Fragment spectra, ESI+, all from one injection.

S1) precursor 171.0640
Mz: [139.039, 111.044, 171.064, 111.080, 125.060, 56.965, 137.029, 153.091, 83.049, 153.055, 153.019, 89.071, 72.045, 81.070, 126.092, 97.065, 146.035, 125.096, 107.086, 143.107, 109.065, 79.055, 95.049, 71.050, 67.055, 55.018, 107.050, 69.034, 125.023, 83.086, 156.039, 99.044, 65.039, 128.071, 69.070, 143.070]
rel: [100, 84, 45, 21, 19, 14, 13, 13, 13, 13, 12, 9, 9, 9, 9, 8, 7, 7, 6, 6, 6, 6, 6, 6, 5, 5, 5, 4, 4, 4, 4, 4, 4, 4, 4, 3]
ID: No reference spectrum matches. Formula: undetermined. By mass alone: 153.055 C8H9O3+, 139.039 C7H7O3+, 125.060 C7H9O2+, 111.080 C7H11O+, 111.044 C6H7O2+, 109.065 C7H9O+, 97.065 C6H9O+, 95.049 C6H7O+, 89.071 C3H9N2O+, 83.049 C5H7O+, 81.070 C6H9+, 79.055 C6H7+, 71.050 C4H7O+, 67.055 C5H7+. Eluted at 0.6 min.

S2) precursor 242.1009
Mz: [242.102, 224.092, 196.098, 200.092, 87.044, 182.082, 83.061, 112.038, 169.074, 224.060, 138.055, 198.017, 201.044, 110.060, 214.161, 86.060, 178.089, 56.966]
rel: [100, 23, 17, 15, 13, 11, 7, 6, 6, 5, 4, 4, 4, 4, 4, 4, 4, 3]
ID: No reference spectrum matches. Formula: undetermined. Precursor loses H2O to 224.092. By mass alone: 138.055 C7H8NO2+, 110.060 C6H8NO+, 87.044 C4H7O2+, 86.060 C4H8NO+, 83.061 C4H7N2+. Eluted at 0.6 min.

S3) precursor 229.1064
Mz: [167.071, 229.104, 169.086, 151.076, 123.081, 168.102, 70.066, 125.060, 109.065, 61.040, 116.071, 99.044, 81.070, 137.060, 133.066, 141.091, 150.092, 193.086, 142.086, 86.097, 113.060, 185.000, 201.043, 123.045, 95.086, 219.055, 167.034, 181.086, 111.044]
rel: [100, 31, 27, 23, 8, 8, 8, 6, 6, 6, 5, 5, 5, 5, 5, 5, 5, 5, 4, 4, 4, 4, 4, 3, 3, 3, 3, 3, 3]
annotation: ["C9H11O3+ (loss of C2H6O2)", null, "C9H13O3+ (loss of C2H4O2)", "C9H11O2+ (loss of C2H6O3)", "C8H11O+", null, null, "C7H9O2+", "C7H9O+", null, null, "C5H7O2+", "C6H9+", "C8H9O2+ (loss of C3H8O3)", "C9H9O+ (loss of C2H8O4)", "C8H13O2+ (loss of C3H4O3)", null, "C11H13O3+ (loss of 2 H2O)", null, null, null, null, null, null, null, null, null, null, null]
ID: C11H17O5+; most likely C11H16O5 as [M+H]+. No structure assigned. This scan alone may not settle the call. Eluted at 0.6 min.
Ranked candidates for C11H16O5 [M+H]+: 3-(4-hydroxy-3,5-dimethoxyphenyl)propane-1,2-diol, COc1cc(CC(O)CO)cc(OC)c1O: 36%; chlamydospordiol, COc1cc(=O)oc(C(C)C(C)O)c1CO: 3%; something else: 61%

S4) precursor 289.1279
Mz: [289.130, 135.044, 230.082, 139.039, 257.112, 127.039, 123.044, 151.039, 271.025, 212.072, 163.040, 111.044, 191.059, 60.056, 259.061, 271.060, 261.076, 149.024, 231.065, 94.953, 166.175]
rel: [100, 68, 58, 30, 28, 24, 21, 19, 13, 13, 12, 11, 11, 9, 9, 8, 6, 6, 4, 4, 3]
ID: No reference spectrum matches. Formula: undetermined. By mass alone: 139.039 C7H7O3+, 127.039 C6H7O3+, 123.044 C7H7O2+, 111.044 C6H7O2+. Eluted at 0.6 min.

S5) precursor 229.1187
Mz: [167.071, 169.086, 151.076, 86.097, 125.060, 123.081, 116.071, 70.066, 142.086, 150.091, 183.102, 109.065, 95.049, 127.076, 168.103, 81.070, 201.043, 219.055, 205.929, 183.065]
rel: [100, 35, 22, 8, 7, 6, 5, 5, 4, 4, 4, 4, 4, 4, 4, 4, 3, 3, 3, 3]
annotation: ["C9H11O3+ (loss of CH6N2O)", "C9H13O3+ (loss of CH4N2O)", "C9H11O2+ (loss of CH6N2O2)", "C5H12N+", "C7H9O2+", "C8H11O+", "C5H10NO2+", "C4H8N+", "C7H12NO2+ (loss of C3H5NO2)", "C9H12NO+ (loss of CH5NO3)", null, "C7H9O+", null, null, null, null, null, null, null, null]
ID: C10H17N2O4+; most likely C10H16N2O4 as [M+H]+. No structure assigned. Eluted at 0.6 min.

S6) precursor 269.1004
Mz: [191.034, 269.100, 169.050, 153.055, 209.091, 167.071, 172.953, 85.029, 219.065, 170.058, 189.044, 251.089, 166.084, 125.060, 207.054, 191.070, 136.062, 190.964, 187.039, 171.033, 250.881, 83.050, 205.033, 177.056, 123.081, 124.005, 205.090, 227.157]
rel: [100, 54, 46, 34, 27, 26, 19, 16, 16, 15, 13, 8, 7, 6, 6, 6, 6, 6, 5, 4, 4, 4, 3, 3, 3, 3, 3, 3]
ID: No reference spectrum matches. Formula: undetermined. By mass alone: 169.050 C8H9O4+, 153.055 C8H9O3+, 136.062 C5H6N5+, 125.060 C7H9O2+, 85.029 C4H5O2+. Eluted at 0.6 min.

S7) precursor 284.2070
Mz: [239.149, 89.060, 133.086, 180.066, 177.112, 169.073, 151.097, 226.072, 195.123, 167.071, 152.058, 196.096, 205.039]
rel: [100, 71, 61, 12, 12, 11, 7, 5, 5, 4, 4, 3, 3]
annotation: ["C10H23O6+ (loss of C2H7N)", "C4H9O2+", "C6H13O3+", null, null, null, "C6H15O4+", null, "C8H19O5+ (loss of C4H11NO)", null, null, null, null]
ID: [M+NH4]+ of C12H26O6; best candidate, uncertain: 3,6,9,12,15-Pentaoxaheptadecan-1-ol, CCOCCOCCOCCOCCOCCO. Class: Organooxygen compounds. Eluted at 0.6 min.
Ranked candidates for C12H26O6 [M+NH4]+: 3,6,9,12,15-Pentaoxaheptadecan-1-ol, CCOCCOCCOCCOCCOCCO: 53%; something else: 47%

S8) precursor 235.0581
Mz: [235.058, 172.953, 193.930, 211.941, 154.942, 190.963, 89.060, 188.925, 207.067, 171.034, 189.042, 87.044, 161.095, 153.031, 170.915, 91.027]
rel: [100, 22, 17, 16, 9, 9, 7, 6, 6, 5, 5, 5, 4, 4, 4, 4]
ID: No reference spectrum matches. Formula: undetermined. By mass alone: 89.060 C4H9O2+, 87.044 C4H7O2+. Commonly read as 89.060 (polyethylene glycol unit), though other structures fit. Eluted at 0.7 min.

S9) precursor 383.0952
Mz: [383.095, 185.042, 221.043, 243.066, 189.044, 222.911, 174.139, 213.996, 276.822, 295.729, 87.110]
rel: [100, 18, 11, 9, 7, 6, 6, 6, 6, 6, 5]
annotation: ["C15H20NaO10+ (precursor)", "C6H10NaO5+", "C9H10NaO5+", "C14H11O4+", null, null, null, null, null, null, null]
ID: Best ion formula, uncertain: C15H20NaO10+. Eluted at 0.7 min.
Ranked candidates for C15H20O10 [M+Na]+: Benzoic acid + 1O, 2MeO, O-Hex, COc1cc(C(=O)OC2OC(CO)C(O)C(O)C2O)cc(OC)c1O: 9%; Glucosyringic acid, COc1cc(C(=O)O)cc(OC)c1OC1OC(CO)C(O)C(O)C1O: 5%; COc1cc(OC)c(OC2OC(CO)C(O)C(O)C2O)c(C(=O)O)c1: 4%; COc1cc(C(=O)O)cc(CO)c1OC1OC(CO)C(O)C(O)C1O: 3%; COc1cc(C(=O)OC2OC(CO)C(O)C(O)C2O)cc(O)c1OC: 3%; something else: 76%

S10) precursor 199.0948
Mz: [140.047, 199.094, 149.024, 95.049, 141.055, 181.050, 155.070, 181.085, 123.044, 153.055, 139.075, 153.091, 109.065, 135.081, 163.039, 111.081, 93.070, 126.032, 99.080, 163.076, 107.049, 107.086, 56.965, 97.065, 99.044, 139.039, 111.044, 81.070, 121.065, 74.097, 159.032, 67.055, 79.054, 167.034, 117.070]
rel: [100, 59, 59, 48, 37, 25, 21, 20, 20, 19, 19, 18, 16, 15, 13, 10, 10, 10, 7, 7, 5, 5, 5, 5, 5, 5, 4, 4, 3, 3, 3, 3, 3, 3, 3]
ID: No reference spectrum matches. Formula: undetermined. Precursor loses H2O to 181.085. By mass alone: 155.070 C8H11O3+, 153.055 C8H9O3+, 141.055 C7H9O3+, 135.081 C9H11O+, 123.044 C7H7O2+, 111.081 C7H11O+, 109.065 C7H9O+, 107.086 C8H11+, 107.049 C7H7O+, 99.080 C6H11O+, 95.049 C6H7O+. Eluted at 0.7 min.

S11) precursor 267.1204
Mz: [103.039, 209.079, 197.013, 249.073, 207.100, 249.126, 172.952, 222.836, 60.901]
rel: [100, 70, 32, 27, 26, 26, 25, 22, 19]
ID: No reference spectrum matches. Formula: undetermined. Precursor loses C2H4O2 to 207.100. By mass alone: 103.039 C4H7O3+. Eluted at 0.7 min.

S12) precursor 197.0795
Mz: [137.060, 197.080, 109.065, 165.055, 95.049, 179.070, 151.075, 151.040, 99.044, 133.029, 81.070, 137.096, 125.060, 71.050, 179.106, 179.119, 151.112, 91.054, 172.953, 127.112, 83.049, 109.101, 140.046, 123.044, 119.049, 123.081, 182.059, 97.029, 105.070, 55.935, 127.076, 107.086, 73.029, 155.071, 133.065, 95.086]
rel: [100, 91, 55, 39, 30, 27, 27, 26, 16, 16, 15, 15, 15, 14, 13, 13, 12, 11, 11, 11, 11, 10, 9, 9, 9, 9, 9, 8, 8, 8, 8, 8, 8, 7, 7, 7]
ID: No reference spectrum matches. Formula: undetermined. By mass alone: 137.096 C9H13O+, 137.060 C8H9O2+, 127.076 C7H11O2+, 125.060 C7H9O2+, 123.081 C8H11O+, 123.044 C7H7O2+, 109.101 C8H13+, 109.065 C7H9O+, 107.086 C8H11+, 105.070 C8H9+, 99.044 C5H7O2+, 97.029 C5H5O2+, 95.086 C7H11+, 95.049 C6H7O+, 91.054 C7H7+, 83.049 C5H7O+, 81.070 C6H9+, 73.029 C3H5O2+, 71.050 C4H7O+. Eluted at 0.7 min.

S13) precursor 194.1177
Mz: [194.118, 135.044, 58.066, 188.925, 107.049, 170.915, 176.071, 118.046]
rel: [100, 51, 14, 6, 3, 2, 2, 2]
annotation: ["C11H16NO2+ (precursor)", "C8H7O2+ (loss of C3H9N)", "C3H8N+", null, "C7H7O+ (loss of C4H9NO)", null, null, null]
ID: Tentatively (4-carboxyphenyl)methyl-trimethylazanium, C[N+](C)(C)Cc1ccc(C(=O)O)cc1 or a related isomer (C11H16NO2, [M]+). Eluted at 0.7 min.
Ranked candidates for C11H16NO2 [M]+: (4-carboxyphenyl)methyl-trimethylazanium, C[N+](C)(C)Cc1ccc(C(=O)O)cc1: 50%; (3-carboxyphenyl)methyl-trimethylazanium, C[N+](C)(C)Cc1cccc(C(=O)O)c1: 6%; something else: 44%

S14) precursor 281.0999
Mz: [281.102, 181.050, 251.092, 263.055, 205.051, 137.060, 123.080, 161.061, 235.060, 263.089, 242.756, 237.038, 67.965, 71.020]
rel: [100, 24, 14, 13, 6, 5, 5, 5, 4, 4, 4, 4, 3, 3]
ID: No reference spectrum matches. Formula: undetermined. Precursor loses H2O to 263.089. By mass alone: 137.060 C8H9O2+. Eluted at 0.7 min.

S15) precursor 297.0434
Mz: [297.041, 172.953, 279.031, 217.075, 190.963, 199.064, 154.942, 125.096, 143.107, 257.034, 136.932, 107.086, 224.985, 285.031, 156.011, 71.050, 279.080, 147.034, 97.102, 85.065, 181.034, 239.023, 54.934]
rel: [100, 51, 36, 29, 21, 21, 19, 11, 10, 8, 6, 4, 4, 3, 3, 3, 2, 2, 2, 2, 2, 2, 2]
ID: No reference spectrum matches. Formula: undetermined. By mass alone: 107.086 C8H11+, 71.050 C4H7O+. Eluted at 0.7 min.

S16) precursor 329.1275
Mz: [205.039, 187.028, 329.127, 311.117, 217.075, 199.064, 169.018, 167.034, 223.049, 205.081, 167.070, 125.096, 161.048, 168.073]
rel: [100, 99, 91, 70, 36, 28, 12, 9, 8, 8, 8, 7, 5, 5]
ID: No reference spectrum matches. Formula: undetermined. Precursor loses H2O to 311.117. By mass alone: 125.096 C8H13O+. Eluted at 0.7 min.

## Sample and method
Sample origin: Homo sapiens
Mass spectrometer: Q Exactive
Time: day 1
Clinical group: Staphylococcus aureus device infection
Method: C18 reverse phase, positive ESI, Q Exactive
Material: saliva swab
Extract: methanol-water (4:1)
Treatment: bacteriophage therapy with antibiotics
Dataset: Bacteriophage
Accession: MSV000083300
